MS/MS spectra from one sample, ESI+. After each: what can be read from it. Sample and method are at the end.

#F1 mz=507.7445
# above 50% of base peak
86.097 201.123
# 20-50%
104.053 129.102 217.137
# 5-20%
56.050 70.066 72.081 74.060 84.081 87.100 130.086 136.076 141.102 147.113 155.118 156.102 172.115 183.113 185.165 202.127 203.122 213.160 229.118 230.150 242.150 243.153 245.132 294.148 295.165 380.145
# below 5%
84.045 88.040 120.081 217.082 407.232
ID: Small ions: 156.102 C8H14NO2+, 155.118 C8H15N2O+, 147.113 C6H15N2O2+, 141.102 C7H13N2O+, 136.076 C8H10NO+, 130.086 C6H12NO2+, 129.102 C6H13N2O+, 86.097 C5H12N+, 84.081 C5H10N+, 74.060 C3H8NO+, 72.081 C4H10N+, 70.066 C4H8N+, 56.050 C3H6N+. Possible markers: 136.076 (tyrosine immonium), 86.097 (leucine or isoleucine immonium), 84.081 (lysine or pipecolate immonium). tR 12.4 min.

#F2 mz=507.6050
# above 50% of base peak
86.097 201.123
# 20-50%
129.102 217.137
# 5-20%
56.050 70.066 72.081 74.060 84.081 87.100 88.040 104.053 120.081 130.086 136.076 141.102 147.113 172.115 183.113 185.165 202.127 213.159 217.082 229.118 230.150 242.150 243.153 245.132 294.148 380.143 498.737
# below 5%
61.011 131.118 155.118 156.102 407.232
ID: Small ions: 147.113 C6H15N2O2+, 141.102 C7H13N2O+, 129.102 C6H13N2O+, 120.081 C8H10N+, 88.040 C3H6NO2+, 86.097 C5H12N+, 84.081 C5H10N+, 74.060 C3H8NO+, 72.081 C4H10N+, 70.066 C4H8N+, 56.050 C3H6N+. Possible markers: 86.097 (leucine or isoleucine immonium), 84.081 (lysine or pipecolate immonium). tR 12.4 min.

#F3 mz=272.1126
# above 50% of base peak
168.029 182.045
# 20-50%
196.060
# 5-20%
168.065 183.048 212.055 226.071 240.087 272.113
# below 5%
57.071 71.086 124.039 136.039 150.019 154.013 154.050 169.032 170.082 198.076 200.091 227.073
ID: C12H18NO6+; most likely C12H17NO6 as [M+H]+. No structure assigned. Confidence 0.88. tR 12.4 min.
Peaks:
272.113 = C12H18NO6+ (precursor)
240.087 = C11H14NO5+
226.071 = C10H12NO5+
212.055 = C9H10NO5+
198.076 = C9H12NO4+
196.060 = C9H10NO4+
182.045 = C8H8NO4+
168.029 = C7H6NO4+
136.039 = C7H6NO2+

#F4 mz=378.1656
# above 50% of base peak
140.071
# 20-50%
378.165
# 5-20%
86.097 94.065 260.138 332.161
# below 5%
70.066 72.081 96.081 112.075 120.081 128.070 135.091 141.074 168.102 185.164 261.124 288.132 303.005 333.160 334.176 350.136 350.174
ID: C18H24N3O6+; most likely C18H23N3O6 as [M+H]+. No structure assigned. Confidence 0.71. tR 12.4 min.
Peaks:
378.165 = C18H24N3O6+ (precursor)
332.161 = C17H22N3O4+
261.124 = C14H17N2O3+
140.071 = C7H10NO2+
120.081 = C8H10N+
94.065 = C6H8N+
86.097 = C5H12N+
72.081 = C4H10N+

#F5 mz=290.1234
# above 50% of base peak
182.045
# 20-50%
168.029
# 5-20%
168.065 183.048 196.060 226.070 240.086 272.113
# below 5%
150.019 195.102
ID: Ion formula probably C12H20NO7+. This ion alone may not settle the call. Some main peaks are unassigned, so the spectrum may be mixed. tR 12.5 min.

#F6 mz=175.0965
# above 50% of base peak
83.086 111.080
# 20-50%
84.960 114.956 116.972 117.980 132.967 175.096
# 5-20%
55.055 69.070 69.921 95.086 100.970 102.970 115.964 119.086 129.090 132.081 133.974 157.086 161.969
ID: C8H15O4+; most likely C8H14O4 as [M+H]+. No structure assigned. Confidence 0.88. tR 12.5 min.
Peaks:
175.096 = C8H15O4+ (precursor)
157.086 = C8H13O3+
129.090 = C7H13O2+
111.080 = C7H11O+
95.086 = C7H11+
83.086 = C6H11+
69.070 = C5H9+
55.055 = C4H7+

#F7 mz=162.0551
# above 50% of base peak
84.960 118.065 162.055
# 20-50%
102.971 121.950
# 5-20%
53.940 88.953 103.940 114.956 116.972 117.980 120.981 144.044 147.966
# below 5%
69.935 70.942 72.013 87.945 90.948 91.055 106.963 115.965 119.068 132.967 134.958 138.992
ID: C9H8NO2+; most likely C9H7NO2 as [M+H]+. No structure assigned. Some main peaks are unassigned, so the spectrum may be mixed. tR 12.5 min.

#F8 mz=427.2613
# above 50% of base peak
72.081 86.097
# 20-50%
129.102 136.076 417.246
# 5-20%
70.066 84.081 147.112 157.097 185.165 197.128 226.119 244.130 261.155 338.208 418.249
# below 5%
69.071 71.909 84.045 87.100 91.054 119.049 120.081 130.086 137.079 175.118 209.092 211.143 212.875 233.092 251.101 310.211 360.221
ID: Small ions: 129.102 C6H13N2O+, 86.097 C5H12N+, 84.081 C5H10N+, 72.081 C4H10N+, 70.066 C4H8N+. Possible markers: 86.097 (leucine or isoleucine immonium), 70.066 (proline immonium). tR 12.5 min.

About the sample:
Source: Pavona decussata
Instrument: ThermoTM Q-ExactiveTM mass spectrometer
Preparation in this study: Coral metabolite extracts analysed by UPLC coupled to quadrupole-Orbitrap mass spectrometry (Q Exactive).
Run details: material: coral
Study: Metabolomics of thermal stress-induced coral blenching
